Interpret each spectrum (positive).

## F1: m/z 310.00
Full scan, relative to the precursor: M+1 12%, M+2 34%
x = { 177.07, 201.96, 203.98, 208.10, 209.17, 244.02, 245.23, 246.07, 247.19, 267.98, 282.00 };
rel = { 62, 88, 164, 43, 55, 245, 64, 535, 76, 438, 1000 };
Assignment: Reads as inorganic or metal-containing ion. A better scan would help confirm this. Elutes at 4.7 min. Energy setting: 35.

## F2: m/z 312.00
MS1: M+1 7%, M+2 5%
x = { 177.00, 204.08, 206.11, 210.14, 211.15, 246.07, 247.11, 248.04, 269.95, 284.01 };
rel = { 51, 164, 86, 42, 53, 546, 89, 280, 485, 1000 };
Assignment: Reads as inorganic or metal-containing ion. A better scan would help confirm this. Elutes at 4.7 min. Energy setting: 35.

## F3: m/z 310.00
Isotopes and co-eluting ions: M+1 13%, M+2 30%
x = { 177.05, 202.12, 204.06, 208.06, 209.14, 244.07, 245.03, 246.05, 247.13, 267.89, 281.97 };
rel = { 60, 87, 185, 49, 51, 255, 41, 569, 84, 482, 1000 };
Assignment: Reads as inorganic or metal-containing ion. A better scan would help confirm this. Elutes at 4.7 min. Energy setting: 35.

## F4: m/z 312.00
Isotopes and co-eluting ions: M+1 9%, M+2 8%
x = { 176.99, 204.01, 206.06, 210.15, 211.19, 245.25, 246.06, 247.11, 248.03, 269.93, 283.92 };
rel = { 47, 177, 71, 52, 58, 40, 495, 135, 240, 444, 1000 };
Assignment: Reads as inorganic or metal-containing ion. A better scan would help confirm this. Elutes at 4.7 min. Energy setting: 35.

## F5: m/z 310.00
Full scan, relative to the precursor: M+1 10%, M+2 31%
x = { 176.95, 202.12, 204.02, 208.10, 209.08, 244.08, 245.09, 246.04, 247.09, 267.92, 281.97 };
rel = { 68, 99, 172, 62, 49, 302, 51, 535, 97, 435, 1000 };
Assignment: Reads as inorganic or metal-containing ion. A better scan would help confirm this. Elutes at 4.7 min. Energy setting: 35.

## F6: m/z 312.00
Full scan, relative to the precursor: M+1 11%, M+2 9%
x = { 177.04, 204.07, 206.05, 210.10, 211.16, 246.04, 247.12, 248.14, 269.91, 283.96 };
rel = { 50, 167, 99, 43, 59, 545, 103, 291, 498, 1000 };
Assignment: Reads as inorganic or metal-containing ion. A better scan would help confirm this. Elutes at 4.7 min. Energy setting: 35.

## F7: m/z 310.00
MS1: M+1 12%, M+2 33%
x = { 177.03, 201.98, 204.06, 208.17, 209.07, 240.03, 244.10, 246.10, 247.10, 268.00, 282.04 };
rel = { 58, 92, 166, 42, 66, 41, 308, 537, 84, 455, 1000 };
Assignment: Reads as inorganic or metal-containing ion. A better scan would help confirm this. Elutes at 4.8 min. Energy setting: 35.

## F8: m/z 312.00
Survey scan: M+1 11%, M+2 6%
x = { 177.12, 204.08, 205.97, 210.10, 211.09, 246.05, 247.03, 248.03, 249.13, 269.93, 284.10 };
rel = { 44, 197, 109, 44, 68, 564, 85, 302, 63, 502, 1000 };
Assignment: Reads as inorganic or metal-containing ion. A better scan would help confirm this. Elutes at 4.8 min. Energy setting: 35.

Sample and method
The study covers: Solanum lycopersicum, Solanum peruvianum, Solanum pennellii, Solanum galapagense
MS platform: LTQ-FT (Thermo Fisher Scientific)
Sample metadata: organism: Solanum pennellii; cultivar: LA0716; tissue: fruit
Data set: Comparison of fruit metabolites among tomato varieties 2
